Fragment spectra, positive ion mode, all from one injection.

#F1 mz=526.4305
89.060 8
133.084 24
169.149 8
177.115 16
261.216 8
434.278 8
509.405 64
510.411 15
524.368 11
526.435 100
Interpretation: Best ion formula, uncertain: C27H60NO8+. This ion alone may not settle the call. It comes off at 402 s.

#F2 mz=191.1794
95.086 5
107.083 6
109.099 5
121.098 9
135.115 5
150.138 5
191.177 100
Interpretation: Composition C14H23+; not identified further. This scan alone may not settle the call. It comes off at 395 s.

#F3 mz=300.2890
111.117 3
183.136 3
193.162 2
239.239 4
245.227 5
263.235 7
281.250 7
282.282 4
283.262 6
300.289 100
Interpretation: Composition C18H38NO2+; not identified further. It comes off at 409 s.

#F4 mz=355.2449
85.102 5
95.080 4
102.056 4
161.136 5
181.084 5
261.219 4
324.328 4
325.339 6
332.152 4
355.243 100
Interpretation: Fragments with one fitting formula: 102.056 C4H8NO2+, 85.102 C6H13+. It comes off at 402 s.

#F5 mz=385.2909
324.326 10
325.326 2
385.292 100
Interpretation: Composition C20H42NaO5+; not identified further. This ion alone may not settle the call. It comes off at 403 s.

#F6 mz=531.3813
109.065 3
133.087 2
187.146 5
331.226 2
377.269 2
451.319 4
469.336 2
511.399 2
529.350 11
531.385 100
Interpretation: Unassigned. It comes off at 408 s.

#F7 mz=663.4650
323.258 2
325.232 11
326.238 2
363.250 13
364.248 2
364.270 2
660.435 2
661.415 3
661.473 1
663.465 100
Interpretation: Likely formula C33H68O11 ([M+Na]+, ion C33H68NaO11+). This ion alone may not settle the call. It comes off at 394 s.
Annotated peaks: 663.465 C33H68NaO11+ precursor; 325.232 C17H34NaO4+; 323.258 C20H35O3+

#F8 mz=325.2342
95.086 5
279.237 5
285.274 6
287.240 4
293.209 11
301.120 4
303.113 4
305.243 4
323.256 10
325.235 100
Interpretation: Composition C19H33O4+; not identified further. This scan alone may not settle the call. It comes off at 395 s.

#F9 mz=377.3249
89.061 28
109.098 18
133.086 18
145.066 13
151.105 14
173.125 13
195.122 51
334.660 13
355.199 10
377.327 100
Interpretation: Best ion formula, uncertain: C21H45O5+. It comes off at 405 s.

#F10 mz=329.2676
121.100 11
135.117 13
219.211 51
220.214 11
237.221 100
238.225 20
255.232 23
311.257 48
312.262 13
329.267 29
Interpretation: Likely the lipid MG 16:1 (C19H36O4, [M+H]+). It comes off at 403 s.
Annotated peaks: 329.267 C19H37O4+ precursor; 311.257 C19H35O3+ (H2O lost); 255.232 C16H31O2+ (C3H6O2 lost); 237.221 C16H29O+ (C3H8O3 lost); 219.211 C16H27+; 135.117 C10H15+; 121.100 C9H13+

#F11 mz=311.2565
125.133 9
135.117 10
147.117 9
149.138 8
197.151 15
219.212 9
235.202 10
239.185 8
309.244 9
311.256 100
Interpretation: Best ion formula, uncertain: C19H35O3+. It comes off at 406 s.

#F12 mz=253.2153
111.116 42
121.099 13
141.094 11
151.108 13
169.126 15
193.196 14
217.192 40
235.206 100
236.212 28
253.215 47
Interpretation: Likely formula C16H28O2 ([M+H]+, ion C16H29O2+). This scan alone may not settle the call. It comes off at 407 s.
Annotated peaks: 253.215 C16H29O2+ precursor; 235.206 C16H27O+ (H2O lost); 193.196 C14H25+ (C2H4O2 lost); 111.116 C8H15+

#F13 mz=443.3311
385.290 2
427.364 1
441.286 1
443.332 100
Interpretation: Likely formula C23H48O6 ([M+Na]+, ion C23H48NaO6+). This ion alone may not settle the call. It comes off at 401 s.
Annotated peaks: 443.332 C23H48NaO6+ precursor; 385.290 C20H42NaO5+ (C3H6O lost)

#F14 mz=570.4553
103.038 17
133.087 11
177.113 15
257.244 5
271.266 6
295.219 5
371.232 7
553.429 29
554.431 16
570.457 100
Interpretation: Best ion formula, uncertain: C29H64NO9+. This ion alone may not settle the call. It comes off at 399 s.
Annotated peaks: 570.457 C29H64NO9+ precursor; 553.429 C29H61O9+ (NH3 lost); 177.113 C8H17O4+; 133.087 C6H13O3+; 103.038 C4H7O3+

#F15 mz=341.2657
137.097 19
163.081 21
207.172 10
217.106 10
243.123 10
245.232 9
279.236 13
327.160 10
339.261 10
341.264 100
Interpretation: Fragments with one fitting formula: 137.097 C9H13O+. It comes off at 405 s.

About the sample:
Organism: Homo sapiens
Acquired on: maXis
Preparation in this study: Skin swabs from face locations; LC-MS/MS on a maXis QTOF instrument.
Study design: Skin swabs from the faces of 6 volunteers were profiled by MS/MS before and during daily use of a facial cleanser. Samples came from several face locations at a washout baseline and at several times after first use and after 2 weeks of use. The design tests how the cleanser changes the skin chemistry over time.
Time: end of washout, week 4
Treatment: no cleanser (washout, water only)
Material: facial skin swab
Project: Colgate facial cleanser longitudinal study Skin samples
